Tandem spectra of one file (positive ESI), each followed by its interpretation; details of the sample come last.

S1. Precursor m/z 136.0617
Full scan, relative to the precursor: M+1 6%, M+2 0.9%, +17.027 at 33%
strong (>30%): 136.0618 [precursor]
weak (<5%): 94.0402 [C4H4N3+ (loss of CH2N2)] 119.0351 [C5H3N4+ (loss of NH3)]
-> Composition C5H6N5+; not identified further. Possibly formed in the source. RT = 109 s Energy setting: 40.

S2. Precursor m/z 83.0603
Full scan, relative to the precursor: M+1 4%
strong (>30%): 56.0496 [C3H6N+ (loss of HCN)]
medium (5-30%): 56.8400 62.1622 68.9143
-> Composition C4H7N2+; not identified further. This scan alone may not settle the call. RT = 95 s Energy setting: 40.
Chance of each structure for C4H6N2 [M+H]+: Fomepizole, Cc1cn[nH]c1 (0.14) | prop-2-enylcyanamide, C=CCNC#N (0.09) | other (0.77)

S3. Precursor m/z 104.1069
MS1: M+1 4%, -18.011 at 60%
strong (>30%): 104.1069 [precursor]
medium (5-30%): 58.0654 [C3H8N+ (loss of C2H6O)] 60.0810 [C3H10N+ (loss of C2H4O)] 87.0440
weak (<5%): 56.0496 58.9163 69.0335 86.0599
-> Tentatively Choline, C[N+](C)(C)CCO or a related isomer (C5H14NO, [M]+). Likely class: Organonitrogen compounds. RT = 99 s Energy setting: 40.
Chance of each structure for C5H14NO [M]+: Choline, C[N+](C)(C)CCO (0.44) | other (0.56)

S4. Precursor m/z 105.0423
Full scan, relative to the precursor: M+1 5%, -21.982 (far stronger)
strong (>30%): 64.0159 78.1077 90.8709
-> Tentative composition C4H6N2Na+. RT = 91 s Energy setting: 40.

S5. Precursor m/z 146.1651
strong (>30%): 72.0807 [C4H10N+ (loss of C3H10N2)]
medium (5-30%): 75.0915 [C3H11N2+ (loss of C4H9N)] 87.0441 100.0216 100.0750 112.1120 128.9956 129.1384 [C7H17N2+ (loss of NH3)] 131.0390 146.1649 [precursor]
-> [M+H]+ of C7H19N3; probably spermidine, NCCCCNCCCN or a near isomer. The spectrum may be mixed. RT = 88 s Energy setting: 40.
Chance of each structure for C7H19N3 [M+H]+: spermidine, NCCCCNCCCN (0.43) | other (0.57)

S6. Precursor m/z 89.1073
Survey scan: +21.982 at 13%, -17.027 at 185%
strong (>30%): 72.0808 [C4H10N+ (loss of NH3)]
weak (<5%): 52.1606 72.0445 76.3830 79.5580
-> Tentatively Putrescine, NCCCCN or a related isomer (C4H12N2, [M+H]+). Likely class: Organonitrogen compounds. RT = 88 s Energy setting: 40.
Chance of each structure for C4H12N2 [M+H]+: Putrescine, NCCCCN (0.46) | other (0.54)

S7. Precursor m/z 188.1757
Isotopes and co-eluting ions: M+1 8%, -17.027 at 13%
strong (>30%): 72.0808 [C4H10N+ (loss of C5H12N2O)] 100.0756 [C5H10NO+ (loss of C4H12N2)]
medium (5-30%): 117.1023 [C5H13N2O+ (loss of C4H9N)] 171.1493 [C9H19N2O+ (loss of NH3)]
weak (<5%): 72.0443 112.1125 188.1762 [precursor]
-> [M+H]+ of C9H21N3O; probably N8-Acetylspermidine, CC(=O)NCCCCNCCCN or a near isomer. RT = 93 s Energy setting: 40.
Chance of each structure for C9H21N3O [M+H]+: N1-Acetylspermidine, CC(=O)NCCCNCCCCN (0.30) | N8-Acetylspermidine, CC(=O)NCCCCNCCCN (0.06) | other (0.64)

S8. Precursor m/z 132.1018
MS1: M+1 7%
strong (>30%): 86.0964 [C5H12N+ (loss of CH2O2)]
medium (5-30%): 69.0699 [C5H9+ (loss of CH5NO2)]
weak (<5%): 86.0597 132.1016 [precursor]
-> Tentatively Isoleucine, CCC(C)C(N)C(=O)O or a related isomer (C6H13NO2, [M+H]+). Likely class: Carboxylic acids and derivatives. RT = 91 s Energy setting: 40.
Chance of each structure for C6H13NO2 [M+H]+: Isoleucine, CCC(C)C(N)C(=O)O (0.53) | Leucine, CC(C)CC(N)C(=O)O (0.09) | Norleucine, CCCCC(N)C(=O)O (0.03) | other (0.35)

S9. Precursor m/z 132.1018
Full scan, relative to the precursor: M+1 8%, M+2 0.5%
strong (>30%): 86.0964 [C5H12N+ (loss of CH2O2)]
medium (5-30%): 69.0701 [C5H9+ (loss of CH5NO2)]
weak (<5%): 132.1017 [precursor]
-> Tentatively Isoleucine, CCC(C)C(N)C(=O)O or a related isomer (C6H13NO2, [M+H]+). RT = 103 s Energy setting: 40.
Chance of each structure for C6H13NO2 [M+H]+: Isoleucine, CCC(C)C(N)C(=O)O (0.53) | Leucine, CC(C)CC(N)C(=O)O (0.09) | Norleucine, CCCCC(N)C(=O)O (0.03) | other (0.35)

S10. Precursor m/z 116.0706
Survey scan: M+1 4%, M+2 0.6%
strong (>30%): 70.0652 [C4H8N+ pyrrolinium (proline/pyrrolidine immonium)] 116.0706 [precursor]
-> Proline, O=C(O)C1CCCN1; C5H9NO2, [M+H]+. No standard was run. Likely class: Carboxylic acids and derivatives. This scan alone may not settle the call. RT = 84 s Energy setting: 40.
Chance of each structure for C5H9NO2 [M+H]+: Proline, O=C(O)C1CCCN1 (0.90) | other (0.10)

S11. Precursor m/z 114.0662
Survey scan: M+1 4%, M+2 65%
strong (>30%): 114.0661 [precursor]
medium (5-30%): 86.0712 [C3H8N3+ (loss of CO)]
weak (<5%): 51.9175 62.9686 72.0443 [C3H6NO+ (loss of CH2N2)] 76.8789 96.0808 101.1087
-> Tentatively Creatinine, CN1CC(=O)NC1=N or a related isomer (C4H7N3O, [M+H]+). RT = 101 s Energy setting: 40.
Chance of each structure: Creatinine, CN1CC(=O)NC1=N as [M+H]+ (0.26) | Creatine, CN(CC(=O)O)C(=N)N as [M+H-H2O]+ (0.07) | other (0.67)

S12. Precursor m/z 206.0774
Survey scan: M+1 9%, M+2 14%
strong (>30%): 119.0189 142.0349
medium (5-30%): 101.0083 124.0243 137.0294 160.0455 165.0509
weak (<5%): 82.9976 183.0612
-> Probably not a sample metabolite as such: magnesium adduct ion, MgC8H12N3O2+. RT = 93 s Energy setting: 40.

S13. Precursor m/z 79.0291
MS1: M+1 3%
strong (>30%): 52.0185 [C3H2N+ (loss of HCN)]
medium (5-30%): 79.0288 [precursor]
weak (<5%): 51.1520 70.1035
-> Ion C4H3N2+, likely [M+H]+ of C4H2N2; structure open. This scan alone may not settle the call. RT = 95 s Energy setting: 40.

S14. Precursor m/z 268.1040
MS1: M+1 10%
strong (>30%): 136.0618 [C5H6N5+ (loss of C5H8O4)]
weak (<5%): 85.0282
-> [M+H]+ of C10H13N5O4; probably Adenosine, Nc1ncnc2c1ncn2C1OC(CO)C(O)C1O or a near isomer. RT = 86 s Energy setting: 40.
Chance of each structure for C10H13N5O4 [M+H]+: Adenosine, Nc1ncnc2c1ncn2C1OC(CO)C(O)C1O (0.41) | other (0.59)

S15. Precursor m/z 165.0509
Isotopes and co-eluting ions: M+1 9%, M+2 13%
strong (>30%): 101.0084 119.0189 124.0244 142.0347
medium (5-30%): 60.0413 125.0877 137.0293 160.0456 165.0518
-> Probably not a sample metabolite as such: magnesium adduct ion, MgC6H9N2O2+. RT = 91 s Energy setting: 40.

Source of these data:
Sample origin: Homo sapiens
Mass spectrometer: Thermo Q Exactive Plus Orbitrap
Study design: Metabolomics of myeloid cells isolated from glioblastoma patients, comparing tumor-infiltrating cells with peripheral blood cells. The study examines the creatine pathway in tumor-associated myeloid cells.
This injection: material: tumor-infiltrating myeloid cells; clinical group: glioblastoma; treatment: Tumor; chromatography: HILIC; Water''s Xbridge amide (100 x 3mm, 3.5 um)
Project: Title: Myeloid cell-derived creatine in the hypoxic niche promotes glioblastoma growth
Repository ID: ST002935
